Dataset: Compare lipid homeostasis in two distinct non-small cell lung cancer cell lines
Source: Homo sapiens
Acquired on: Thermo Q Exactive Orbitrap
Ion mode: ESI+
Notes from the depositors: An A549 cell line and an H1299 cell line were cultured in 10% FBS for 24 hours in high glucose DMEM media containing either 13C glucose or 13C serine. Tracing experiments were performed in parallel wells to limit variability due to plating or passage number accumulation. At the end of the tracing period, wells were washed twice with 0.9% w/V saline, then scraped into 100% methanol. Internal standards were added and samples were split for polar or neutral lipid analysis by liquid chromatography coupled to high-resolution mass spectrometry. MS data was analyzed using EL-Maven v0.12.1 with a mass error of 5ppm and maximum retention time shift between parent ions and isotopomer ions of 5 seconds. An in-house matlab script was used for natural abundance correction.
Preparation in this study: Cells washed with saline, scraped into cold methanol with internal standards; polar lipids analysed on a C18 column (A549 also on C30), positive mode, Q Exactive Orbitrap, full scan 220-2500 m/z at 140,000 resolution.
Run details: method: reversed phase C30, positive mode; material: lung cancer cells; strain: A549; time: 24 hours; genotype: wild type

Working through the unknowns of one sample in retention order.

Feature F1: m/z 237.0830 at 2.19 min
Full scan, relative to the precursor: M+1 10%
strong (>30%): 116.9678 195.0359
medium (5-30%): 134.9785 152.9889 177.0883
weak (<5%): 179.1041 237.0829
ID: Probably not a sample metabolite as such: calcium adduct ion, CaC8H21O3S+.

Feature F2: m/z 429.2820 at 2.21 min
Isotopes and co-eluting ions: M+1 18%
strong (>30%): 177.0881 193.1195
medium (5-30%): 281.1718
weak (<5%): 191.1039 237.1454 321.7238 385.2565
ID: Candidate ion formulas, none certain: C21H42NaO7+ 0.34.

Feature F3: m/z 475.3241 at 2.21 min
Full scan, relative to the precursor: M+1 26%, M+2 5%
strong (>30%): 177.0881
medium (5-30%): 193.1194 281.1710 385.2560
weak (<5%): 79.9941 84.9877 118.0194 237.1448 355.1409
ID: No confident match or formula.

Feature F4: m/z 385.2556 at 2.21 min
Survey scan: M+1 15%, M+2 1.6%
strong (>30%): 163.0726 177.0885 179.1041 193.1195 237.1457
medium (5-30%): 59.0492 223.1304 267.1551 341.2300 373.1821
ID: Low-mass fragments fit 59.0492 C3H7O+. Candidate ion formulas, none certain: C19H38NaO6+ 0.27.

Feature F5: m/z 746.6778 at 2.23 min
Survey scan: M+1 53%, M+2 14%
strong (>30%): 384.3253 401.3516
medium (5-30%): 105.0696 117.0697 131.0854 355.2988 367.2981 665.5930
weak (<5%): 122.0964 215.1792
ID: Low-mass fragments fit 131.0854 C10H11+, 117.0697 C9H9+, 105.0696 C8H9+. Candidate ion formulas, none certain: C44H93NO5P+ 0.22.

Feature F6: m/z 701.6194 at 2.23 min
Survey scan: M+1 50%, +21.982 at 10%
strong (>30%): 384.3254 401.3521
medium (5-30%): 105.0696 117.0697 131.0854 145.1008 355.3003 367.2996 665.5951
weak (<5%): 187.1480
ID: Tentatively CCCCCCC(O)CCCCCCCCCCC(=O)NCc1cccc(CNC(=O)CCCCCCCCCCC(O)CCCCCC)c1 or a related isomer (C44H80N2O4, [M+H]+).
Ranked candidates for C44H80N2O4 [M+H]+: CCCCCCC(O)CCCCCCCCCCC(=O)NCc1cccc(CNC(=O)CCCCCCCCCCC(O)CCCCCC)c1, p=0.53; none of these, p=0.47
Fragment ions: 105.0696: C8H9+; 117.0697: C9H9+; 131.0854: C10H11+; 145.1008: C11H13+; 355.3003: C25H39O+; 367.2996: C26H39O+; 384.3254: C26H42NO+; 401.3521: C26H45N2O+; 665.5951: C44H77N2O2+

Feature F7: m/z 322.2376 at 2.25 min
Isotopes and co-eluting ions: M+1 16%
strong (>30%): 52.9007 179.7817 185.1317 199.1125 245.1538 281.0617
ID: Tentative composition C19H32NO3+. Some main peaks are unassigned, so the spectrum may be mixed.

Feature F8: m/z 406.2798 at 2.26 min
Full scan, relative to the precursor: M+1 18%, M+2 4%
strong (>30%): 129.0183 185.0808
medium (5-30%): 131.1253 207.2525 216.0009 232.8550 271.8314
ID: Likely formula C20H36O7 ([M+NH4]+, ion C20H40NO7+). Class: Carboxylic acids and derivatives. A better scan would help confirm this.
Ranked candidates for C20H36O7 [M+NH4]+: CCCCCCOC(=O)C(O)(CC(=O)OCCCC)CC(=O)OCCCC, p=0.25; CCCCCCOC(=O)CC(O)(CC(=O)OCCCC)C(=O)OCCCC (in silico), p=0.13; tributyl 2-ethoxypropane-1,2,3-tricarboxylate, CCCCOC(=O)CC(CC(=O)OCCCC)(OCC)C(=O)OCCCC, p=0.03; none of these, p=0.59
Fragment ions: 129.0183: C5H5O4+; 185.0808: C9H13O4+

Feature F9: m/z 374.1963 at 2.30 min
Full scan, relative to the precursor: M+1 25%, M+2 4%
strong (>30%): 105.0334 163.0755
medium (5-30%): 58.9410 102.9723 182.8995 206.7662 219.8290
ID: Tentative composition C21H28NO5+.
Fragment ions: 105.0334: C7H5O+; 163.0755: C10H11O2+

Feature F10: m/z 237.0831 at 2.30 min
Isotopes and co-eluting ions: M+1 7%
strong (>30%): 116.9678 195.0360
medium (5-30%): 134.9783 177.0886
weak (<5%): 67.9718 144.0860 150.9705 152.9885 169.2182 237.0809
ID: Probably not a sample metabolite as such: calcium adduct ion, CaC8H21O3S+.

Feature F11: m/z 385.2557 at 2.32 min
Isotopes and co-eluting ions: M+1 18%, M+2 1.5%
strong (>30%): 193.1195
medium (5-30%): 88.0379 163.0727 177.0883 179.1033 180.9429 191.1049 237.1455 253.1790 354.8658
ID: Candidate ion formulas, none certain: C19H38NaO6+ 0.28.

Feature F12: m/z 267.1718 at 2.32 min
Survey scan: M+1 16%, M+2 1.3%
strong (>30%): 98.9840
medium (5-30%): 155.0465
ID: Likely Tributyl phosphate, CCCCOP(=O)(OCCCC)OCCCC (C12H27O4P, [M+H]+). Class: Organic phosphoric acids and derivatives.
Ranked candidates for C12H27O4P [M+H]+: Tributyl phosphate, CCCCOP(=O)(OCCCC)OCCCC, p=0.81; Triisobutyl phosphate, CC(C)COP(=O)(OCC(C)C)OCC(C)C, p=0.04; none of these, p=0.15
Fragment ions: 98.9840: H4O4P+; 155.0465: C4H12O4P+

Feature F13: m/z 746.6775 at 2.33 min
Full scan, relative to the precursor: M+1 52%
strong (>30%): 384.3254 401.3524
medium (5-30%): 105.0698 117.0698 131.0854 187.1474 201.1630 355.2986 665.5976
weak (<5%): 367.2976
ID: Low-mass fragments fit 131.0854 C10H11+, 117.0698 C9H9+, 105.0698 C8H9+. Candidate ion formulas, none certain: C44H93NO5P+ 0.41; C46H88N3O4+ 0.11.

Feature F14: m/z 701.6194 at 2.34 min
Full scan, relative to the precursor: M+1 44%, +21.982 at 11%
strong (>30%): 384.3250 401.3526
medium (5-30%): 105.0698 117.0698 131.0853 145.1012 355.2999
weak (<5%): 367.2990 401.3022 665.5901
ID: Tentatively CCCCCCC(O)CCCCCCCCCCC(=O)NCc1cccc(CNC(=O)CCCCCCCCCCC(O)CCCCCC)c1 or a related isomer (C44H80N2O4, [M+H]+).
Ranked candidates for C44H80N2O4 [M+H]+: CCCCCCC(O)CCCCCCCCCCC(=O)NCc1cccc(CNC(=O)CCCCCCCCCCC(O)CCCCCC)c1, p=0.53; none of these, p=0.47
Fragment ions: 105.0698: C8H9+; 117.0698: C9H9+; 131.0853: C10H11+; 145.1012: C11H13+; 355.2999: C25H39O+; 367.2990: C26H39O+; 384.3250: C26H42NO+; 401.3526: C26H45N2O+

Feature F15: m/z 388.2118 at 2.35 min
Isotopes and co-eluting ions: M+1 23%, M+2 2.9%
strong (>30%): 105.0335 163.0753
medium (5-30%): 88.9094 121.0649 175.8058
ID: Tentative composition C22H30NO5+.
Fragment ions: 105.0335: C7H5O+; 121.0649: C8H9O+; 163.0753: C10H11O2+
